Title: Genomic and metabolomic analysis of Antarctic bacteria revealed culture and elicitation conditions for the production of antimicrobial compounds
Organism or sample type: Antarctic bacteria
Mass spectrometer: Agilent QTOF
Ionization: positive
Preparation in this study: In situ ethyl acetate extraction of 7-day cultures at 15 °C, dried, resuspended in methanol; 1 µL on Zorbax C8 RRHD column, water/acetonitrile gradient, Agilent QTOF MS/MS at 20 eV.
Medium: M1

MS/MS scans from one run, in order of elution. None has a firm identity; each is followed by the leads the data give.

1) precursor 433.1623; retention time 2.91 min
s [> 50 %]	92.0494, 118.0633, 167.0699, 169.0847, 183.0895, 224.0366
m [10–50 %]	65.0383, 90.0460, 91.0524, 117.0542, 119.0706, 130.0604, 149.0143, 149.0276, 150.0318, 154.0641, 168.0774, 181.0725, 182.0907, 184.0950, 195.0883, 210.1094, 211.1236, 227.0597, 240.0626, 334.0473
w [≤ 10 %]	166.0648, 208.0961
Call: Ranked ion formulas (unconfirmed): C18H29N2O8S+ (score 0.09, explains 100%). Fragments with one fitting formula: 117.0542 C5H9O3+, 92.0494 C6H6N+.

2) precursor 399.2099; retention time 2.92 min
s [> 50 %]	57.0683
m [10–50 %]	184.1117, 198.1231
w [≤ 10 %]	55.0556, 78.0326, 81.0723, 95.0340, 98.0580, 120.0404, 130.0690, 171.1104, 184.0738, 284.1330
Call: Fragments with one fitting formula: 57.0683 C4H9+, 55.0556 C4H7+.

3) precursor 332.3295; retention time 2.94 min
s [> 50 %]	91.0534 [C7H7+]
m [10–50 %]	58.0642 [C3H8N+], 65.0373 [C5H5+]
w [≤ 10 %]	66.0424, 92.0575
Call: [M]+ of C23H42N; probably Benzyl-dimethyl-tetradecylammonium, CCCCCCCCCCCCCC[N+](C)(C)Cc1ccccc1 or a near isomer. Likely class: Benzene and substituted derivatives. Estimated probability 0.89.
Possible structures for C23H42N [M]+ (probability): Benzyl-dimethyl-tetradecylammonium, CCCCCCCCCCCCCC[N+](C)(C)Cc1ccccc1, p=89%; something else, p=11%

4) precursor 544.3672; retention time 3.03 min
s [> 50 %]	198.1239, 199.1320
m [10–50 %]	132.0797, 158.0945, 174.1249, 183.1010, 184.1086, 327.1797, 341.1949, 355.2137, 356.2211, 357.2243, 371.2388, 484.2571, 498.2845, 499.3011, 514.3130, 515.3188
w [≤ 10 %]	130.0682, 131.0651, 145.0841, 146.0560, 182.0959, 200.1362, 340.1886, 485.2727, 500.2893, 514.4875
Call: Tentative composition C38H46N3+. A better scan would help confirm this. Some main peaks are unassigned, so the spectrum may be mixed.

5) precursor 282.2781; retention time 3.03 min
s [> 50 %]	55.0534 [C4H7+]
m [10–50 %]	53.0363
w [≤ 10 %]	51.0228 [C4H3+], 55.0163 [C3H3O+], 56.0591, 57.0724, 60.0837, 69.0676, 72.0407, 77.0369 [C6H5+], 81.0678, 101.0365, 103.0532, 242.2185
Call: Ion formula C18H36NO+; adduct and structure open. A better scan would help confirm this. Estimated probability 0.92.

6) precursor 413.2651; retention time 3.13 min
s [> 50 %]	57.0695 [C4H9+]
m [10–50 %]	107.0722, 155.0238, 198.1301, 234.1127, 270.0821
Call: Tentative composition C24H38NaO4+. A better scan would help confirm this. Estimated probability 0.72.
Possible structures for C24H38O4 [M+Na]+ (probability): Bis(2-ethylhexyl) terephthalate, CCCCC(CC)COC(=O)c1ccc(C(=O)OCC(CC)CCCC)cc1, p=20%; something else, p=80%

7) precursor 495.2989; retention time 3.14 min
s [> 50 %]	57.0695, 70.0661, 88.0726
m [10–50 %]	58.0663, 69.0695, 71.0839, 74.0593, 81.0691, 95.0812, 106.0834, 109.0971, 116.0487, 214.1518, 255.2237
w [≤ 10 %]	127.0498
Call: Fragments with one fitting formula: 74.0593 C3H8NO+, 71.0839 C5H11+, 70.0661 C4H8N+, 69.0695 C5H9+, 58.0663 C3H8N+, 57.0695 C4H9+. Often a marker: 70.0661 (proline immonium); isomers are possible.

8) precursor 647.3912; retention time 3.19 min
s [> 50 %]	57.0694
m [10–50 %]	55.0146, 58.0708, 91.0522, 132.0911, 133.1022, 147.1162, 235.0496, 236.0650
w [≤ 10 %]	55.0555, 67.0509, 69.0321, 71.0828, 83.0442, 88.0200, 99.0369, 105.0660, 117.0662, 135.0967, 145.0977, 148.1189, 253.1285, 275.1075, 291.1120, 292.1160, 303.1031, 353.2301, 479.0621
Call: Fragments with one fitting formula: 57.0694 C4H9+, 55.0555 C4H7+.

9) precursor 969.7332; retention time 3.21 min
s [> 50 %]	335.2147
m [10–50 %]	55.0531 [C4H7+], 57.0703 [C4H9+], 67.0526, 79.0528, 81.0708 [C6H9+], 85.1003 [C6H13+], 93.0711 [C7H9+], 95.0856 [C7H11+], 121.1002 [C9H13+], 336.2184, 337.2162, 657.4985 [C39H70NaO6+], 658.4985, 685.4618 [C39H66NaO8+], 686.4660, 969.7304 [precursor]
w [≤ 10 %]	91.0523, 97.1000 [C7H13+], 107.0853 [C8H11+], 109.1023 [C8H13+], 119.0839, 123.1158 [C9H15+], 305.2053 [C17H30NaO3+], 317.2097, 347.2514 [C20H36NaO3+], 375.2418, 518.3361
Call: Tentative composition C57H102NaO10+. Likely class: Glycerolipids. Estimated probability 0.85.

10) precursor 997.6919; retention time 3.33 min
s [> 50 %]	335.2175, 685.4595, 686.4565
m [10–50 %]	55.0534 [C4H7+], 67.0535 [C5H7+], 69.0687 [C5H9+], 81.0672, 85.0986, 93.0678, 95.0849 [C7H11+], 121.0993, 336.2198, 375.2392 [C19H35O7+], 687.4714, 997.6915 [precursor]
w [≤ 10 %]	71.0491 [C4H7O+], 71.0838 [C5H11+], 81.0344 [C5H5O+], 83.0853 [C6H11+], 95.0455 [C4H8NaO+], 107.0833, 113.0945 [C7H13O+], 119.0841, 123.1173 [C9H15+], 135.1168 [C10H15+], 137.0939 [C7H14NaO+], 139.1112 [C9H15O+], 689.5245
Call: Tentative composition C57H98NaO12+.

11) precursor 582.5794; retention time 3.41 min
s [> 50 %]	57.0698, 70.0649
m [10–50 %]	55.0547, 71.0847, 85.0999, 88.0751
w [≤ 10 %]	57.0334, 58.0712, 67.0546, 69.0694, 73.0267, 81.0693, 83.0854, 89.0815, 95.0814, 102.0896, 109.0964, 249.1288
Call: Ranked ion formulas (unconfirmed): C37H76NO3+ (score 0.76, explains 82%). The first would be C37H75NO3 as [M+H]+. Assuming C37H76NO3+: main product ions: 102.0896 C5H12NO+, 88.0751 C4H10NO+, 85.0999 C6H13+, 83.0854 C6H11+, 81.0693 C6H9+, 73.0267 C3H5O2+, 71.0847 C5H11+, 70.0649 C4H8N+, 69.0694 C5H9+, 67.0546 C5H7+, 57.0698 C4H9+, 57.0334 C3H5O+, 55.0547 C4H7+.

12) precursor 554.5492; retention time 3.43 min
s [> 50 %]	57.0696 [C4H9+]
m [10–50 %]	58.0727, 70.0647, 71.0844 [C5H11+], 85.0996 [C6H13+], 88.0740
w [≤ 10 %]	55.0542 [C4H7+], 56.0505, 58.0616, 60.0426, 67.0513, 69.0694 [C5H9+], 71.0650, 73.0280 [C3H5O2+], 81.0682 [C6H9+], 83.0840 [C6H11+], 95.0844 [C7H11+], 96.0889, 102.0900, 106.0820, 311.2936
Call: Tentative composition C35H72NO3+. Estimated probability 0.88.

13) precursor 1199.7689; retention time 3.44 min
s [> 50 %]	1199.7660 [precursor]
m [10–50 %]	219.1715
w [≤ 10 %]	77.0411, 123.0788, 147.0660 [C6H11O4+], 191.9872, 203.1408, 220.1674, 353.2233, 899.5936, 900.6010, 901.6002, 921.5606, 921.6028, 922.5698, 922.6140, 923.5745, 1191.1050
Call: [M+Na]+ of C73H108O12, probably Antioxidant 1010, CC(C)(C)c1cc(CCC(=O)OCC(COC(=O)CCc2cc(C(C)(C)C)c(O)c(C(C)(C)C)c2)(COC(=O)CCc2cc(C(C)(C)C)c(O)c(C(C)(C)C)c2)COC(=O)CCc2cc(C(C)(C)C)c(O)c(C(C)(C)C)c2)cc(C(C)(C)C)c1O. Likely class: Carboxylic acids and derivatives. A better scan would help confirm this. Estimated probability 0.86.
Possible structures for C73H108O12 [M+Na]+ (probability): Antioxidant 1010, CC(C)(C)c1cc(CCC(=O)OCC(COC(=O)CCc2cc(C(C)(C)C)c(O)c(C(C)(C)C)c2)(COC(=O)CCc2cc(C(C)(C)C)c(O)c(C(C)(C)C)c2)COC(=O)CCc2cc(C(C)(C)C)c(O)c(C(C)(C)C)c2)cc(C(C)(C)C)c1O, p=86%; something else, p=14%
